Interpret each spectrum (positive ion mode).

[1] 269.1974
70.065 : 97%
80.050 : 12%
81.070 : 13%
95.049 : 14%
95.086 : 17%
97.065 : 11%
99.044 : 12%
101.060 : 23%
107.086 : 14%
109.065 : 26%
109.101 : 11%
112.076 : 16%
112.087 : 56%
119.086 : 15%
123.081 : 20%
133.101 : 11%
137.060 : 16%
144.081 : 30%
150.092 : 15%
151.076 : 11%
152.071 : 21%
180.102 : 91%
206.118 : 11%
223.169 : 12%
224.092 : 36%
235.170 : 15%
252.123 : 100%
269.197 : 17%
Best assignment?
Low-mass fragments fit 152.071 C8H10NO2+, 150.092 C9H12NO+, 133.101 C10H13+, 119.086 C9H11+, 112.087 C5H10N3+, 112.076 C6H10NO+, 109.101 C8H13+, 107.086 C8H11+, 95.086 C7H11+, 81.070 C6H9+, 80.050 C5H6N+, 70.065 C4H8N+. Often a marker: 70.065 (proline immonium); isomers are possible. RT 2.5 min.

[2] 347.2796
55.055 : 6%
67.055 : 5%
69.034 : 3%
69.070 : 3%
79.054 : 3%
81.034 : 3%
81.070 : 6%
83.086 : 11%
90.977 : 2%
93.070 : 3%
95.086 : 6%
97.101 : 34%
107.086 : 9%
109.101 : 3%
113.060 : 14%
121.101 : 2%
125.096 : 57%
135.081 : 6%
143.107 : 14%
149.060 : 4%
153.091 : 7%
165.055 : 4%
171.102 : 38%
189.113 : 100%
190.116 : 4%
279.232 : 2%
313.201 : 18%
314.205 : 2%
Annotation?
Ion C19H39O5+, likely [M+H]+ of C19H38O5; structure open. RT 4.4 min.
Peak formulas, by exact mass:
55.055 = C4H7+
67.055 = C5H7+
81.070 = C6H9+
83.086 = C6H11+
95.086 = C7H11+
97.101 = C7H13+
107.086 = C8H11+
113.060 = C6H9O2+
125.096 = C8H13O+
135.081 = C9H11O+
143.107 = C8H15O2+
153.091 = C9H13O2+
171.102 = C9H15O3+
189.113 = C9H17O4+

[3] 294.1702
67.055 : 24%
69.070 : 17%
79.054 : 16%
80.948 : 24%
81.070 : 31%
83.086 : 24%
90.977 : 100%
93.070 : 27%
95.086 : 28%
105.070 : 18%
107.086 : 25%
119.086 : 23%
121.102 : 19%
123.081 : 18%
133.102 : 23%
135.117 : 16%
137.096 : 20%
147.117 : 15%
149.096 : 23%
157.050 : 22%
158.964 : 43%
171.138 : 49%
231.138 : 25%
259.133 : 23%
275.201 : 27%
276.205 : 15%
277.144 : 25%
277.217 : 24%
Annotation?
Best ion formula, uncertain: C16H24NO4+. RT 4.5 min.
Peak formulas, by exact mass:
67.055 = C5H7+
69.070 = C5H9+
79.054 = C6H7+
81.070 = C6H9+
83.086 = C6H11+
93.070 = C7H9+
95.086 = C7H11+
105.070 = C8H9+
107.086 = C8H11+
119.086 = C9H11+
121.102 = C9H13+
123.081 = C8H11O+
133.102 = C10H13+
135.117 = C10H15+
137.096 = C9H13O+
147.117 = C11H15+
149.096 = C10H13O+
157.050 = C7H9O4+
171.138 = C10H19O2+
231.138 = C15H19O2+
259.133 = C16H19O3+
277.144 = C16H21O4+

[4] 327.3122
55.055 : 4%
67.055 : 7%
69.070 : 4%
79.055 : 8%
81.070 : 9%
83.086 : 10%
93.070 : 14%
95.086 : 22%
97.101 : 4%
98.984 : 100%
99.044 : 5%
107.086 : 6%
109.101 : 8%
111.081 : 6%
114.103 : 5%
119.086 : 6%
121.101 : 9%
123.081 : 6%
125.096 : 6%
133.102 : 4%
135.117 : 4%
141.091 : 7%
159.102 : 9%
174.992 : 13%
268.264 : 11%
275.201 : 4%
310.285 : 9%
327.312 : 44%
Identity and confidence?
Low-mass fragments fit 125.096 C8H13O+, 123.081 C8H11O+, 121.101 C9H13+, 119.086 C9H11+, 111.081 C7H11O+, 109.101 C8H13+, 107.086 C8H11+, 95.086 C7H11+, 93.070 C7H9+, 83.086 C6H11+, 81.070 C6H9+, 79.055 C6H7+, 67.055 C5H7+. RT 4.6 min.

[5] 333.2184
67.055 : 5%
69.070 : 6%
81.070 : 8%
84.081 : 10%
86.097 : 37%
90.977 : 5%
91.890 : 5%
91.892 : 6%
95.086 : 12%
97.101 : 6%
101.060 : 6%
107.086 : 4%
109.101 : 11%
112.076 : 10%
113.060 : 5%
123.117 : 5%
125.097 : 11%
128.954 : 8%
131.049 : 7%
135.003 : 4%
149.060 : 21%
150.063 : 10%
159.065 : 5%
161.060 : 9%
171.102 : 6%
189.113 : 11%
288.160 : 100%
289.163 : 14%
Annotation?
Mass differences fit C2H7N to 288.160. Low-mass fragments fit 171.102 C9H15O3+, 125.097 C8H13O+, 112.076 C6H10NO+, 109.101 C8H13+, 101.060 C5H9O2+, 97.101 C7H13+, 95.086 C7H11+, 86.097 C5H12N+, 84.081 C5H10N+, 81.070 C6H9+, 69.070 C5H9+. Often a marker: 86.097 (leucine or isoleucine immonium); isomers are possible. Candidate ion formulas, none certain: C19H29N2O3+ (78% of fragment height). RT 4.7 min.

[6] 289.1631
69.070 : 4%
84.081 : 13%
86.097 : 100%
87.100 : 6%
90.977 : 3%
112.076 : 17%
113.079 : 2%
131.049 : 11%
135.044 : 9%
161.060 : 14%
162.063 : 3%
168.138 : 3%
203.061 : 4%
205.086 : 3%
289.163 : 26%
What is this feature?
Tentatively Piperanine, O=C(C=CCCc1ccc2c(c1)OCO2)N1CCCCC1 or a related isomer (C17H21NO3, [M+H]+). Class: Benzodioxoles. What was isolated is the M+1 isotope of that ion. RT 4.7 min.

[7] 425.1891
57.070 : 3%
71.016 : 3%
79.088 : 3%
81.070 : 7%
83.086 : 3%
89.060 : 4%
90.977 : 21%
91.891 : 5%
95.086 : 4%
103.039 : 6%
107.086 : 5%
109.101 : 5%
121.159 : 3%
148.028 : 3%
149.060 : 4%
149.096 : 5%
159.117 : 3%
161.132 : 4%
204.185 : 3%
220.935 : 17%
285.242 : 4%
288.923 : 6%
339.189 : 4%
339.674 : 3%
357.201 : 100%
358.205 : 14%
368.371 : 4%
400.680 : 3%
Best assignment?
Low-mass fragments fit 149.096 C10H13O+, 109.101 C8H13+, 103.039 C4H7O3+, 81.070 C6H9+. RT 4.7 min.

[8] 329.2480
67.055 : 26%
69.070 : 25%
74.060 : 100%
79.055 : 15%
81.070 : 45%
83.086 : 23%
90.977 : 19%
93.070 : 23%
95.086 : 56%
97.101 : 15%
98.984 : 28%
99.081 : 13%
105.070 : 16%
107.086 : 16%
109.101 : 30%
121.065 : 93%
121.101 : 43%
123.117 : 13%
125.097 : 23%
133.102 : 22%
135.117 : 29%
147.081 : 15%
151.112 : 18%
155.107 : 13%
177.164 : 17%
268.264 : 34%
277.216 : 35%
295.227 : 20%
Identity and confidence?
Best ion formula, uncertain: C22H33O2+. RT 4.9 min.
Candidates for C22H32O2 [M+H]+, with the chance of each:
CC(CO)C1CCC2C3CCC4=CC(=O)C=CC4(C)C3CCC12C, p=38%
not listed, p=62%
Peak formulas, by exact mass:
67.055 = C5H7+
69.070 = C5H9+
79.055 = C6H7+
81.070 = C6H9+
83.086 = C6H11+
93.070 = C7H9+
95.086 = C7H11+
97.101 = C7H13+
99.081 = C6H11O+
105.070 = C8H9+
107.086 = C8H11+
109.101 = C8H13+
121.065 = C8H9O+
121.101 = C9H13+
123.117 = C9H15+
125.097 = C8H13O+
133.102 = C10H13+
135.117 = C10H15+
147.081 = C10H11O+
151.112 = C10H15O+
155.107 = C9H15O2+
177.164 = C13H21+
277.216 = C18H29O2+

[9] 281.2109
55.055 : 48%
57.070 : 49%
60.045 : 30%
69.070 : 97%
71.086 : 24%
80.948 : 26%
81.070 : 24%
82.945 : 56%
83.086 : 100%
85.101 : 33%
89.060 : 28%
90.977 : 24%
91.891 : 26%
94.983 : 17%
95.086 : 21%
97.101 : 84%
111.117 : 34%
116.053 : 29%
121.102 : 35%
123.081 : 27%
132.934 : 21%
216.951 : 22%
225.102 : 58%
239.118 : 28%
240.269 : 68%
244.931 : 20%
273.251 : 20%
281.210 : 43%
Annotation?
Best ion formula, uncertain: C17H29O3+. This ion alone may not settle the call. RT 4.9 min.
Peak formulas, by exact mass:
55.055 = C4H7+
57.070 = C4H9+
69.070 = C5H9+
71.086 = C5H11+
81.070 = C6H9+
83.086 = C6H11+
85.101 = C6H13+
95.086 = C7H11+
97.101 = C7H13+
111.117 = C8H15+
121.102 = C9H13+
123.081 = C8H11O+
281.210 = C17H29O3+ precursor

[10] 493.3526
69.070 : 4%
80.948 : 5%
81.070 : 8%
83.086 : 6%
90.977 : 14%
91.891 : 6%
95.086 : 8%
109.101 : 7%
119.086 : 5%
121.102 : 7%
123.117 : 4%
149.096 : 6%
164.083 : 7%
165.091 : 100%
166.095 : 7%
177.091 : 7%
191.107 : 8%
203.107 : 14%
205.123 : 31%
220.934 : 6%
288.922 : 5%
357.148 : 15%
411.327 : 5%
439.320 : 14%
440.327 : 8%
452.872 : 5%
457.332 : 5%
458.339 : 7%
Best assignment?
Ion C29H49O6+, likely [M+H]+ of C29H48O6; structure open. Class: Prenol lipids. RT 5.4 min.
Peak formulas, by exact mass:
69.070 = C5H9+
81.070 = C6H9+
83.086 = C6H11+
95.086 = C7H11+
109.101 = C8H13+
119.086 = C9H11+
121.102 = C9H13+
123.117 = C9H15+
149.096 = C10H13O+
165.091 = C10H13O2+
177.091 = C11H13O2+
191.107 = C12H15O2+
203.107 = C13H15O2+
205.123 = C13H17O2+
411.327 = C28H43O2+
439.320 = C29H43O3+
457.332 = C29H45O4+

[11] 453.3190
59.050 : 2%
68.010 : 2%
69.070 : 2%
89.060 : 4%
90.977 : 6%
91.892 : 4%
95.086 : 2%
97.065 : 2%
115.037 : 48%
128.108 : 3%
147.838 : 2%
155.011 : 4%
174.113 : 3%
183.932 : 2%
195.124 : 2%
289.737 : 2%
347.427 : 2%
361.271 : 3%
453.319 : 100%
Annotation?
Ion C24H46NaO6+, likely [M+Na]+ of C24H46O6; structure open. RT 5.6 min.
Peak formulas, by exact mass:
59.050 = C3H7O+
95.086 = C7H11+
115.037 = C3H8NaO3+
361.271 = C21H38NaO3+
453.319 = C24H46NaO6+ precursor

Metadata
Source: Homo sapiens
MS platform: Q Exactive
Study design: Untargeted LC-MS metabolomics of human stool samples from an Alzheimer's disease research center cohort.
Sample metadata: material: stool
Dataset: U19 Stanford ADRC Samples
